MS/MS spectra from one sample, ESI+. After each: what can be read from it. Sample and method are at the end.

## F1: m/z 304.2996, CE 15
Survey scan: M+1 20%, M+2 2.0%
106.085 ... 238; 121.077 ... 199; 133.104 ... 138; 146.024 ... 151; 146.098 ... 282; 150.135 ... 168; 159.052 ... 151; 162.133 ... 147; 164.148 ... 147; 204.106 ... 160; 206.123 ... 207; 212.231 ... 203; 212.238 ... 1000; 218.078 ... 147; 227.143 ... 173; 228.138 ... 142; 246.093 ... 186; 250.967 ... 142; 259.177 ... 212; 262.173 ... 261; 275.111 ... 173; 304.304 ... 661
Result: [M]+ of C21H38N; a weak lead is Benzododecinium, CCCCCCCCCCCC[N+](C)(C)Cc1ccccc1 or something close to it. Some main peaks are unassigned, so the spectrum may be mixed. Elutes at 2.1 min.

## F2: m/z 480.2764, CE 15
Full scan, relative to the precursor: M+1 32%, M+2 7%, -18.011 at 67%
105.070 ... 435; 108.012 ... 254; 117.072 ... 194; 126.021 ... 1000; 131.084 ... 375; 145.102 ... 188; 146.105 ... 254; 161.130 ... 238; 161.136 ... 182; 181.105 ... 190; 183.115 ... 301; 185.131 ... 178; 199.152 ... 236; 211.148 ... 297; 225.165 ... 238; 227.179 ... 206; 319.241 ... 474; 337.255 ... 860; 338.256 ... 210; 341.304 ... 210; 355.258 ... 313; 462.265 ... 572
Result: [M+H-2H2O]+ of C26H45NO7S; a weak lead is taurohyocholic acid, CC(CCC(=O)NCCS(=O)(=O)O)C1CCC2C3C(O)C(O)C4CC(O)CCC4(C)C3CCC12C or something close to it. Class: Steroids and steroid derivatives. Elutes at 2.6 min.
Structure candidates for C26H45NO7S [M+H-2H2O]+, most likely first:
taurohyocholic acid, CC(CCC(=O)NCCS(=O)(=O)O)C1CCC2C3C(O)C(O)C4CC(O)CCC4(C)C3CCC12C, p=18%
Taurocholic acid, CC(CCC(=O)NCCS(=O)(=O)O)C1CCC2C3C(O)CC4CC(O)CCC4(C)C3CC(O)C12C, p=5%
something else, p=77%

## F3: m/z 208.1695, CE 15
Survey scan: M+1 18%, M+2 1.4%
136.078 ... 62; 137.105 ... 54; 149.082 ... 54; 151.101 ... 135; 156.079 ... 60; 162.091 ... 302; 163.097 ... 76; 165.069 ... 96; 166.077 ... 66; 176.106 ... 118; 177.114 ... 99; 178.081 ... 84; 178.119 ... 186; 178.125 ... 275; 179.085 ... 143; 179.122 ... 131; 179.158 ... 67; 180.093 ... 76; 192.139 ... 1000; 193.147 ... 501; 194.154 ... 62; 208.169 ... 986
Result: Ion C13H22NO+, likely [M+H]+ of C13H21NO; structure open. A better scan would help confirm this. Elutes at 2.8 min.

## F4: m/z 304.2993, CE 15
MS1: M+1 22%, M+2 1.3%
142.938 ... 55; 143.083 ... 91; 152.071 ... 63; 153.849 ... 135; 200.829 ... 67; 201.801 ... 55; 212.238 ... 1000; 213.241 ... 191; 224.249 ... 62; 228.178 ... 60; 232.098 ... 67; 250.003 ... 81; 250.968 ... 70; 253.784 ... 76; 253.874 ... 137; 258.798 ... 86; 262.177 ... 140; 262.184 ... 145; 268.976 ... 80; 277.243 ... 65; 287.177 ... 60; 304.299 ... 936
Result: [M]+ of C21H38N; a weak lead is Benzododecinium, CCCCCCCCCCCC[N+](C)(C)Cc1ccccc1 or something close to it. Class: Benzene and substituted derivatives. Elutes at 0.9 min.
Structure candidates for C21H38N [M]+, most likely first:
Benzododecinium, CCCCCCCCCCCC[N+](C)(C)Cc1ccccc1, p=57%
something else, p=43%

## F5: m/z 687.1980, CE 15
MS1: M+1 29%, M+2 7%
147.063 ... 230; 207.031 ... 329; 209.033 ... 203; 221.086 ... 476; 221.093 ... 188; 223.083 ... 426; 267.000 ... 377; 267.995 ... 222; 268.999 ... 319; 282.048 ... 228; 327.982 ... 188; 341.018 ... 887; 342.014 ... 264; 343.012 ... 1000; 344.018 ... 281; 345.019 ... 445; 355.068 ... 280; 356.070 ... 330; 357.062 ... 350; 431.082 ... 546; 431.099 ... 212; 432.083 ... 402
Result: Reads as siloxane background ion. A better scan would help confirm this. Elutes at 1.0 min.

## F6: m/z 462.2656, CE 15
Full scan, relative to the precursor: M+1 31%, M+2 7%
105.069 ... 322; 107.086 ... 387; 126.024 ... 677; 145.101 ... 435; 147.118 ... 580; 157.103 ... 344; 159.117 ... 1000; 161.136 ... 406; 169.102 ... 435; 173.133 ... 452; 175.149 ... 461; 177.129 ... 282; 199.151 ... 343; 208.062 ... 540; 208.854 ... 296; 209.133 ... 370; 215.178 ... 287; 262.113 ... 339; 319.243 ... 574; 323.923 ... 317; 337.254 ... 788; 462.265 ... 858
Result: Best ion formula, uncertain: C26H40NO4S+. Elutes at 2.5 min.

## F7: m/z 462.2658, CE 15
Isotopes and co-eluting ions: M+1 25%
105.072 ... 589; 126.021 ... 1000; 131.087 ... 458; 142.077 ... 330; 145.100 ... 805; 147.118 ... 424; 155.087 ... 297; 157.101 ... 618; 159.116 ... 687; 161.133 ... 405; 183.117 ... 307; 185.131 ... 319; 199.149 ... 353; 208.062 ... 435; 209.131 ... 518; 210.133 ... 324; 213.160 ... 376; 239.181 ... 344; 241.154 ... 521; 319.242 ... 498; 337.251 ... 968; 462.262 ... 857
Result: Small ions: 157.101 C12H13+, 147.118 C11H15+, 131.087 C10H11+. Elutes at 2.8 min.

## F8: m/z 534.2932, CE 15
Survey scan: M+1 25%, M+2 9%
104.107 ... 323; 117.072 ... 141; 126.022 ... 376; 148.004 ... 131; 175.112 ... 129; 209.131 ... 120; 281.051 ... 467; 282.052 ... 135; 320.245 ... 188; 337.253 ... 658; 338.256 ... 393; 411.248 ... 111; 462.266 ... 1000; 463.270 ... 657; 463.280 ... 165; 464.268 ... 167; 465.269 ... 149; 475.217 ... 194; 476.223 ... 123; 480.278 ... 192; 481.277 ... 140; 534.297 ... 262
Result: The ion is C24H50KNO7P+. This ion alone may not settle the call. Elutes at 3.3 min.

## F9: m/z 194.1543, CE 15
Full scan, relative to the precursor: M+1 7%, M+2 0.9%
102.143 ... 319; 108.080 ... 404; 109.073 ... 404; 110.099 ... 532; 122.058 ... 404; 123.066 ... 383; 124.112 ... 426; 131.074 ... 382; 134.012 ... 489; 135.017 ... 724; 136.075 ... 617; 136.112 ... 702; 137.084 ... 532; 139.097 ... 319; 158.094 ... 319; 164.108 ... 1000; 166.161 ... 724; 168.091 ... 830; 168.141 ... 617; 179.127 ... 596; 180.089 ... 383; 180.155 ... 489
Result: Precursor loses CO to 166.161. Best ion formula, uncertain: C12H20NO+. A better scan would help confirm this. Some main peaks are unassigned, so the spectrum may be mixed. Elutes at 1.1 min.

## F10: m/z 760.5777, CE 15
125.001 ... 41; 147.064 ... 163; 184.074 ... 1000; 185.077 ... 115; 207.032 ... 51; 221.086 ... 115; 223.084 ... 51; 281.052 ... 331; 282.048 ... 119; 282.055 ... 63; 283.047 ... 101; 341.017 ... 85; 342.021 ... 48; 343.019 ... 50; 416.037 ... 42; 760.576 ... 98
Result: Probably PC 34:1, C42H82NO8P, as [M+H]+. The spectrum may be mixed. Elutes at 3.1 min.

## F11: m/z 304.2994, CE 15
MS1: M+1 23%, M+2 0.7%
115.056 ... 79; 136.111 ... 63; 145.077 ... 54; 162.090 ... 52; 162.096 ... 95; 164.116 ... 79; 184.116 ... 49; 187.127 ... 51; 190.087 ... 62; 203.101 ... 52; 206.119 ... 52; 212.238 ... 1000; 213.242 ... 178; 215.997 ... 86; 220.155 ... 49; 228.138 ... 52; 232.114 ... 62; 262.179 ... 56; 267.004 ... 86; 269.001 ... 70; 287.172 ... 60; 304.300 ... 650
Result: [M]+ of C21H38N; a weak lead is Benzododecinium, CCCCCCCCCCCC[N+](C)(C)Cc1ccccc1 or something close to it. Class: Benzene and substituted derivatives. Elutes at 2.6 min.
Structure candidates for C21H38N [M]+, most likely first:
Benzododecinium, CCCCCCCCCCCC[N+](C)(C)Cc1ccccc1, p=57%
something else, p=43%

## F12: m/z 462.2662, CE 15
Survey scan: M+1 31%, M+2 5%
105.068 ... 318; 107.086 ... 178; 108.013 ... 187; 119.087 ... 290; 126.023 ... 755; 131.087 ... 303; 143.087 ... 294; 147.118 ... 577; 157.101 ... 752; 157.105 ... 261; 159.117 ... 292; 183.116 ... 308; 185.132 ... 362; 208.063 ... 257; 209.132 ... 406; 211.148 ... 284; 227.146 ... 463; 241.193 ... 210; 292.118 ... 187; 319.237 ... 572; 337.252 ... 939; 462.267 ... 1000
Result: Ion C26H40NO4S+, likely [M+H-2H2O]+ of C26H43NO6S; structure open. Elutes at 3.0 min.

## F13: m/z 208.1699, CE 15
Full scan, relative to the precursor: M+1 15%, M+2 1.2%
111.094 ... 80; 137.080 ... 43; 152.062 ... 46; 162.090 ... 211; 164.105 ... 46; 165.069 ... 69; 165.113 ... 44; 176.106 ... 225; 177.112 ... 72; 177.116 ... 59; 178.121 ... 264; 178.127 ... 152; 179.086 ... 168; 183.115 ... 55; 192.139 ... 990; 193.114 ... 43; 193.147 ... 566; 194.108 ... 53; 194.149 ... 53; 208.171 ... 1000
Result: Ion C13H22NO+, likely [M+H]+ of C13H21NO; structure open. A better scan would help confirm this. Elutes at 3.1 min.

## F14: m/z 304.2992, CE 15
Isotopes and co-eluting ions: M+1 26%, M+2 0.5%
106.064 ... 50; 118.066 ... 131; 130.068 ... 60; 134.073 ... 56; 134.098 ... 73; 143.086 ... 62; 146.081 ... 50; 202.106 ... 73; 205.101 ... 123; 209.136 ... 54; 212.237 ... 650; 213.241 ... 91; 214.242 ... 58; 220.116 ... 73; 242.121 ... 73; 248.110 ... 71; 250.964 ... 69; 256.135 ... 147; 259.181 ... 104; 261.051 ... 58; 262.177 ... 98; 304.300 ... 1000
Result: [M]+ of C21H38N; a weak lead is Benzododecinium, CCCCCCCCCCCC[N+](C)(C)Cc1ccccc1 or something close to it. Elutes at 3.2 min.

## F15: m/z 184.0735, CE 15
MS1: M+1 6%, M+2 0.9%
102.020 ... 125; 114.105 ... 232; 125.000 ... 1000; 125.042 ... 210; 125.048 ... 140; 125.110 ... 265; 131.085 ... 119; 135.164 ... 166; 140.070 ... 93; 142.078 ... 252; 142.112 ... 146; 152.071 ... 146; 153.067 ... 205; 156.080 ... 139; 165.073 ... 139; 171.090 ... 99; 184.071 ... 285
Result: Precursor loses CO to 156.080, C3H9N to 125.000. Best ion formula, uncertain: C5H15NO4P+. A better scan would help confirm this. Elutes at 3.0 min.

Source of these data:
Instrument: Waters SYNAPT G2-S
